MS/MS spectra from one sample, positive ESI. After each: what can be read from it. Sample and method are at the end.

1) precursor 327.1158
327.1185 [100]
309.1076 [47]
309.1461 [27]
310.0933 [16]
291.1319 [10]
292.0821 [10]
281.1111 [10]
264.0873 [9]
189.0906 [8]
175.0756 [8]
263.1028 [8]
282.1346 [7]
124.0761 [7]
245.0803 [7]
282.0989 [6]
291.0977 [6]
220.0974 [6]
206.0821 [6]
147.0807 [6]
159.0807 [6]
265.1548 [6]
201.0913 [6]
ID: Mass differences fit CH2O2 to 281.1111. Small ions: 124.0761 C7H10NO+. It comes off at 115 s.

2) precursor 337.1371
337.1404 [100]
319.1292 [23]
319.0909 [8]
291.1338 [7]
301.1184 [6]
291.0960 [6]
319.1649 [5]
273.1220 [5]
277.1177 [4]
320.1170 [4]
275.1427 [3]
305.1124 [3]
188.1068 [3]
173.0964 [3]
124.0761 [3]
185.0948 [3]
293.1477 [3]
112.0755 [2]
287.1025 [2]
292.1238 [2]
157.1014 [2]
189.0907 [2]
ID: Mass differences fit CO2 to 293.1477, C2H6O to 291.0960, CH2O2 + H2O to 273.1220. Small ions: 157.1014 C12H13+, 124.0761 C7H10NO+, 112.0755 C6H10NO+. It comes off at 115 s.

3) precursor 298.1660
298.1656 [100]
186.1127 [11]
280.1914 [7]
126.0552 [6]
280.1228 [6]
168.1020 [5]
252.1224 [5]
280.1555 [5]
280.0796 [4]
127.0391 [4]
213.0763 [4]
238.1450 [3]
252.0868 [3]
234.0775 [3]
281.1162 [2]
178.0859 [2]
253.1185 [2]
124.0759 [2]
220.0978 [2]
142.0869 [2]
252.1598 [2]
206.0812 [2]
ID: Ion formula probably C15H24NO5+. It comes off at 116 s.
Fragment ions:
m/z 124.0759 C7H10NO+ (loss of C8H14O4)
m/z 126.0552 C6H8NO2+ (loss of C9H16O3)
m/z 127.0391 C6H7O3+ (loss of C9H17NO2)
m/z 142.0869 C7H12NO2+ (loss of C8H12O3)
m/z 168.1020 C9H14NO2+ (loss of C6H10O3)
m/z 178.0859 C10H12NO2+ (loss of C5H12O3)
m/z 186.1127 C9H16NO3+ (loss of C6H8O2)
m/z 213.0763 C10H13O5+ (loss of C5H11N)
m/z 220.0978 C12H14NO3+ (loss of C3H10O2)
m/z 252.1224 C13H18NO4+ (loss of C2H6O)
m/z 252.1598 C14H22NO3+ (loss of CH2O2)
m/z 280.1555 C15H22NO4+ (loss of H2O)
m/z 298.1656 precursor

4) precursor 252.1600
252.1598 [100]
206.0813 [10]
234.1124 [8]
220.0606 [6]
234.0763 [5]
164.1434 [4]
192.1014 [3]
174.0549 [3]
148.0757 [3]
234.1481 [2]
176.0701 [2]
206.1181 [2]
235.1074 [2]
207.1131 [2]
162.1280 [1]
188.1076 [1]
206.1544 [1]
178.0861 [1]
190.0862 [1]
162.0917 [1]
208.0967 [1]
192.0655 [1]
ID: Ion formula probably C14H22NO3+. It comes off at 116 s.

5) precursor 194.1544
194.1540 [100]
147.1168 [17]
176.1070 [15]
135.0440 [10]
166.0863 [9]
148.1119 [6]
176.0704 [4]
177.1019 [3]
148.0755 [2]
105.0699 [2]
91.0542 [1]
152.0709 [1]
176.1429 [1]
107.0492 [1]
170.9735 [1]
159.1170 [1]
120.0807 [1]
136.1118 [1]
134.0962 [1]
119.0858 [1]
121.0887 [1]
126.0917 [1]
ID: Ion C12H20NO+, likely [M+H]+ of C12H19NO; structure open. It comes off at 116 s.

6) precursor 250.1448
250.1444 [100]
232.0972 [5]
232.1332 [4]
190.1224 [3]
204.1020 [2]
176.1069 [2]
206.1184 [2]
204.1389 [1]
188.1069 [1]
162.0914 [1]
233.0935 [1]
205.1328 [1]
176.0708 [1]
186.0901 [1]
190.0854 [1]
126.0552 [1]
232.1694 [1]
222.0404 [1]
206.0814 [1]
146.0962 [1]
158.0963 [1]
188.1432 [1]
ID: Ion formula C14H20NO3+; adduct and structure open. It comes off at 117 s.
Fragment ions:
m/z 126.0552 C6H8NO2+ (loss of C8H12O)
m/z 146.0962 C10H12N+ (loss of C4H8O3)
m/z 158.0963 C11H12N+ (loss of C3H8O3)
m/z 162.0914 C10H12NO+ (loss of C4H8O2)
m/z 176.0708 C10H10NO2+ (loss of C4H10O)
m/z 176.1069 C11H14NO+ (loss of C3H6O2)
m/z 188.1069 C12H14NO+ (loss of C2H6O2)
m/z 188.1432 C13H18N+ (loss of CH2O3)
m/z 190.0854 C11H12NO2+ (loss of C3H8O)
m/z 190.1224 C12H16NO+ (loss of C2H4O2)
m/z 204.1020 C12H14NO2+ (loss of C2H6O)
m/z 204.1389 C13H18NO+ (loss of CH2O2)
m/z 206.0814 C11H12NO3+ (loss of C3H8)
m/z 206.1184 C12H16NO2+ (loss of C2H4O)
m/z 232.1332 C14H18NO2+ (loss of H2O)
m/z 250.1444 precursor

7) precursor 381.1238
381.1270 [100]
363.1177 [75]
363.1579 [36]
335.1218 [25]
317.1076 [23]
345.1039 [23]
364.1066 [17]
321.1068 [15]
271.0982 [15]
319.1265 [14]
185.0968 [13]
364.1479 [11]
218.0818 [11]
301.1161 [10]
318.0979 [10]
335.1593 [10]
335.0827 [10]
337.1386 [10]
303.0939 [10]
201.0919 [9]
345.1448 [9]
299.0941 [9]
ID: Mass differences fit 2 H2O to 345.1039, C2H6O to 335.0827, CH2O2 + H2O to 317.1076. It comes off at 117 s.

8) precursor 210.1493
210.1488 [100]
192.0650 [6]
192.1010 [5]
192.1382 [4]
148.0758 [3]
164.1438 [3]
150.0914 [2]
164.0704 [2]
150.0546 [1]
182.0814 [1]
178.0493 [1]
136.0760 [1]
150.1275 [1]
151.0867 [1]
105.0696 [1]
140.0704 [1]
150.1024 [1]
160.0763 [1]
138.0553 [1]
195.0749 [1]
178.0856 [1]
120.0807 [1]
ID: Ion C12H20NO2+, likely [M+H]+ of C12H19NO2; structure open. It comes off at 118 s.
Fragment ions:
m/z 105.0696 C8H9+ (loss of C4H11NO2)
m/z 120.0807 C8H10N+ (loss of C4H10O2)
m/z 136.0760 C8H10NO+ (loss of C4H10O)
m/z 138.0553 C7H8NO2+ (loss of C5H12)
m/z 140.0704 C7H10NO2+ (loss of C5H10)
m/z 148.0758 C9H10NO+ (loss of C3H10O)
m/z 150.0914 C9H12NO+ (loss of C3H8O)
m/z 150.1275 C10H16N+ (loss of C2H4O2)
m/z 164.1438 C11H18N+ (loss of CH2O2)
m/z 192.1382 C12H18NO+ (loss of H2O)
m/z 210.1488 precursor

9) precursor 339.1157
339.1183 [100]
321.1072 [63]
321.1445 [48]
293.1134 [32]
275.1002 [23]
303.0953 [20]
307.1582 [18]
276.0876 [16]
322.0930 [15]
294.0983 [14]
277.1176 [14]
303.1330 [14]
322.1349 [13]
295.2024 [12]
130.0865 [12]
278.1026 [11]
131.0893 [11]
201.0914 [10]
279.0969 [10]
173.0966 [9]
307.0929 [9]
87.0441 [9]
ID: Mass differences fit 2 H2O to 303.0953, CH2O2 + H2O to 275.1002. Small ions: 130.0865 C6H12NO2+, 87.0441 C4H7O2+. It comes off at 120 s.

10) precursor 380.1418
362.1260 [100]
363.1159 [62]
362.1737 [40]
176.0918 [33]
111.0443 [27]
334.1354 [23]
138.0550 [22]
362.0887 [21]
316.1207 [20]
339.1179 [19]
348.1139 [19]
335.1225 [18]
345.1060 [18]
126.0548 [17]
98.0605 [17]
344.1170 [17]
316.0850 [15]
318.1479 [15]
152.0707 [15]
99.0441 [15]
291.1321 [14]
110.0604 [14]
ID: Ion formula probably C18H20F2N3O4+. It comes off at 122 s.
Fragment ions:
m/z 98.0605 C5H8NO+
m/z 99.0441 C5H7O2+
m/z 126.0548 C6H8NO2+
m/z 138.0550 C7H8NO2+
m/z 152.0707 C8H10NO2+
m/z 176.0918 C7H14NO4+
m/z 316.0850 C16H13FN2O4+•
m/z 316.1207 C17H17FN2O3+•
m/z 334.1354 C17H18F2N3O2+ (loss of CH2O2)
m/z 344.1170 C18H17FN2O4+•
m/z 345.1060 C18H15F2N2O3+ (loss of H2O + NH3)
m/z 363.1159 C18H17F2N2O4+ (loss of NH3)
Ranked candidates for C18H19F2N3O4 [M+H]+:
NCC1CN(c2c(F)cc3c(=O)c(C(=O)O)cn(C4CC4)c3c2F)CCO1 38%
not listed 62%

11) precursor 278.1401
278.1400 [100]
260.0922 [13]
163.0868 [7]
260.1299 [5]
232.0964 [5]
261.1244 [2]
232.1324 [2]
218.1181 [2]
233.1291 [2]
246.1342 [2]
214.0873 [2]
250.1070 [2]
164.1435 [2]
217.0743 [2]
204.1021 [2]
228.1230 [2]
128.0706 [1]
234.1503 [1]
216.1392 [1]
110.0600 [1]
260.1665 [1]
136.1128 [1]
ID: Ion formula C15H20NO4+; adduct and structure open. It comes off at 123 s.

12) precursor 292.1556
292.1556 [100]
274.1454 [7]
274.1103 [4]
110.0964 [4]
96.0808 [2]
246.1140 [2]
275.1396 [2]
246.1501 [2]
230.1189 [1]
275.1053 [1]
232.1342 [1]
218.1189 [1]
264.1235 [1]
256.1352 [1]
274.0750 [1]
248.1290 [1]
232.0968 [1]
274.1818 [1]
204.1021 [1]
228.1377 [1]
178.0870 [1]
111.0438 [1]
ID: Ion formula C16H22NO4+; adduct and structure open. This scan alone may not settle the call. It comes off at 123 s.

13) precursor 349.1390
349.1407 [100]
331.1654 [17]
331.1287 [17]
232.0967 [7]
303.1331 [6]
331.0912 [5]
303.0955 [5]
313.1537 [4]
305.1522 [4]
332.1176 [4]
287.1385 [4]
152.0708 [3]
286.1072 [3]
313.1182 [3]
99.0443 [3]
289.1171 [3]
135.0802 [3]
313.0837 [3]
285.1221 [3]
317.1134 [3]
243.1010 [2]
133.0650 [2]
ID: Ion formula probably C17H21N2O6+. It comes off at 124 s.
Fragment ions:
m/z 99.0443 C5H7O2+
m/z 133.0650 C9H9O+
m/z 135.0802 C9H11O+
m/z 152.0708 C8H10NO2+ (loss of C9H11NO4)
m/z 232.0967 C13H14NO3+ (loss of C4H7NO3)
m/z 243.1010 C15H15O3+ (loss of C2H6N2O3)
m/z 286.1072 C16H16NO4+ (loss of CH5NO2)
m/z 287.1385 C16H19N2O3+ (loss of CH2O3)
m/z 303.1331 C16H19N2O4+ (loss of CH2O2)
m/z 313.1182 C17H17N2O4+ (loss of 2 H2O)
m/z 317.1134 C16H17N2O5+ (loss of CH4O)
m/z 331.1287 C17H19N2O5+ (loss of H2O)
m/z 349.1407 precursor

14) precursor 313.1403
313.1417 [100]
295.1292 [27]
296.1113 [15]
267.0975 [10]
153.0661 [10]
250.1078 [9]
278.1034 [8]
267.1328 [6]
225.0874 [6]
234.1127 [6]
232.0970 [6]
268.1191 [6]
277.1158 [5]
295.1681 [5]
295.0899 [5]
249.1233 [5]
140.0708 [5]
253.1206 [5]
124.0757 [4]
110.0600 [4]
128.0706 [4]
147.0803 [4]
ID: Mass differences fit H2O to 295.1292, H2O + NH3 to 278.1034, CH3NO to 268.1191, C2H6O to 267.0975. Small ions: 153.0661 C7H9N2O2+, 140.0708 C7H10NO2+, 128.0706 C6H10NO2+, 124.0757 C7H10NO+, 110.0600 C6H8NO+. It comes off at 124 s.

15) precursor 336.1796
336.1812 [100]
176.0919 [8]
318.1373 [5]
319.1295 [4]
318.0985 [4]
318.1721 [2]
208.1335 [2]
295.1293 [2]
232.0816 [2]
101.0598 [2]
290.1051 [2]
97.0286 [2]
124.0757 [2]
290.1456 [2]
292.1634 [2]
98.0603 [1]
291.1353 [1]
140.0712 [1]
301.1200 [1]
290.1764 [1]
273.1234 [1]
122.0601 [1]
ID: Small ions: 140.0712 C7H10NO2+, 124.0757 C7H10NO+, 122.0601 C7H8NO+, 101.0598 C5H9O2+, 98.0603 C5H8NO+, 97.0286 C5H5O2+. It comes off at 126 s.

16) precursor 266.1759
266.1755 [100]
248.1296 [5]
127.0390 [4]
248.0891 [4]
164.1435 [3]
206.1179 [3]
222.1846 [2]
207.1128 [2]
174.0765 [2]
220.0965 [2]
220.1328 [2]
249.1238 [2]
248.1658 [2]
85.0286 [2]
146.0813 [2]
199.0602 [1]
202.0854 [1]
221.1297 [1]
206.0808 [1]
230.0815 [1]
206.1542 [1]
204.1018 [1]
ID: Ion formula probably C15H24NO3+. This scan alone may not settle the call. It comes off at 129 s.

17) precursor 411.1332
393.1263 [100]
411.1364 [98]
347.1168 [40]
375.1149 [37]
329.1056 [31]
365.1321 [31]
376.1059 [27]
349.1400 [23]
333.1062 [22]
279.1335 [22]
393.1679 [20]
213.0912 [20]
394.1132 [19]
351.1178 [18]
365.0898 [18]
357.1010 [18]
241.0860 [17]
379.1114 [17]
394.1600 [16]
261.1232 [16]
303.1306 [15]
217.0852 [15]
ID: Mass differences fit 3 H2O to 357.1010, CH2O2 + H2O to 347.1168. It comes off at 129 s.

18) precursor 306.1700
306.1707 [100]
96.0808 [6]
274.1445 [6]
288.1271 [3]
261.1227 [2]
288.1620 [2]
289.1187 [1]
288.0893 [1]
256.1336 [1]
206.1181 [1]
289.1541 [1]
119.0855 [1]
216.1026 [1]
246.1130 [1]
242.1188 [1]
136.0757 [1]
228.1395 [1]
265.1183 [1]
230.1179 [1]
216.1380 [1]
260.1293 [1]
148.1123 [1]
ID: Ion C17H24NO4+, likely [M+H]+ of C17H23NO4; structure open. It comes off at 130 s.
Fragment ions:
m/z 96.0808 C6H10N+
m/z 119.0855 C9H11+ (loss of C8H13NO4)
m/z 136.0757 C8H10NO+ (loss of C9H14O3)
m/z 148.1123 C10H14N+ (loss of C7H10O4)
m/z 206.1181 C12H16NO2+ (loss of C5H8O2)
m/z 216.1026 C13H14NO2+ (loss of C4H10O2)
m/z 216.1380 C14H18NO+ (loss of C3H6O3)
m/z 230.1179 C14H16NO2+ (loss of C3H8O2)
m/z 246.1130 C14H16NO3+ (loss of C3H8O)
m/z 256.1336 C16H18NO2+ (loss of CH6O2)
m/z 274.1445 C16H20NO3+ (loss of CH4O)
m/z 306.1707 precursor

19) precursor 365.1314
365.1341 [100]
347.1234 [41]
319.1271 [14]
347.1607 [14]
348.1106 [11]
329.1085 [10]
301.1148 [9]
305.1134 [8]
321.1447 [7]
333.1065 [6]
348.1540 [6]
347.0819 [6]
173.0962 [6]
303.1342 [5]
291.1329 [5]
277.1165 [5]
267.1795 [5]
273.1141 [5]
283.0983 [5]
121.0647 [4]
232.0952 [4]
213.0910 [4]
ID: Ion formula probably C15H22N2NaO7+. This ion alone may not settle the call. It comes off at 131 s.

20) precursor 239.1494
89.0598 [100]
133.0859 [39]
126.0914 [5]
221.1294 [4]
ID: Likely pentaethylene glycol, OCCOCCOCCOCCOCCO (C10H22O6, [M+H]+). It comes off at 133 s.
Fragment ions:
m/z 89.0598 C4H9O2+ from *CCOCCO
m/z 133.0859 C6H13O3+ from *CCOCCOCCO
Ranked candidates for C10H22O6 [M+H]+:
pentaethylene glycol, OCCOCCOCCOCCOCCO 79%
not listed 21%

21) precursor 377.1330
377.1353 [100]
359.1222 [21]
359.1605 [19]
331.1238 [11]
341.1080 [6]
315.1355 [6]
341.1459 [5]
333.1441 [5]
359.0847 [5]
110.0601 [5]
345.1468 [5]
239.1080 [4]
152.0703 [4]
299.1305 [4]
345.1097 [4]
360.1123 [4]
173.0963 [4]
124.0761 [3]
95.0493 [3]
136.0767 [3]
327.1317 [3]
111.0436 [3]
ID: Mass differences fit H2O to 359.1222, CO2 to 333.1441. Small ions: 124.0761 C7H10NO+, 110.0601 C6H8NO+, 95.0493 C6H7O+. It comes off at 135 s.

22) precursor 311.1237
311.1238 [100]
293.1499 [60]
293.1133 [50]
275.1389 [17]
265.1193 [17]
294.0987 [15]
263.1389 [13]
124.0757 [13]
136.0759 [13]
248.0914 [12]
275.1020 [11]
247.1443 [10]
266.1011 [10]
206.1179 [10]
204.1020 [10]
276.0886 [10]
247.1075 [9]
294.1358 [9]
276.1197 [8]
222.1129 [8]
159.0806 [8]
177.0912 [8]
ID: Ion formula C14H19N2O6+; adduct and structure open. It comes off at 135 s.
Fragment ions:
m/z 124.0757 C7H10NO+ (loss of C7H9NO5)
m/z 136.0759 C8H10NO+ (loss of C6H9NO5)
m/z 159.0806 C11H11O+ (loss of C3H8N2O5)
m/z 177.0912 C11H13O2+ (loss of C3H6N2O4)
m/z 204.1020 C12H14NO2+ (loss of C2H5NO4)
m/z 206.1179 C12H16NO2+ (loss of C2H3NO4)
m/z 222.1129 C12H16NO3+ (loss of C2H3NO3)
m/z 247.1075 C13H15N2O3+ (loss of CH2O2 + H2O)
m/z 248.0914 C13H14NO4+ (loss of CH5NO2)
m/z 265.1193 C13H17N2O4+ (loss of CH2O2)
m/z 275.1020 C14H15N2O4+ (loss of 2 H2O)
m/z 293.1133 C14H17N2O5+ (loss of H2O)
m/z 311.1238 precursor

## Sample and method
Source given for the study: environmental samples
MS platform: Q Exactive
Material: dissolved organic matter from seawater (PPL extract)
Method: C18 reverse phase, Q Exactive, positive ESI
Extract: solid phase extraction (PPL), methanol
Title: Lab ETNP 2017 and 2018
MassIVE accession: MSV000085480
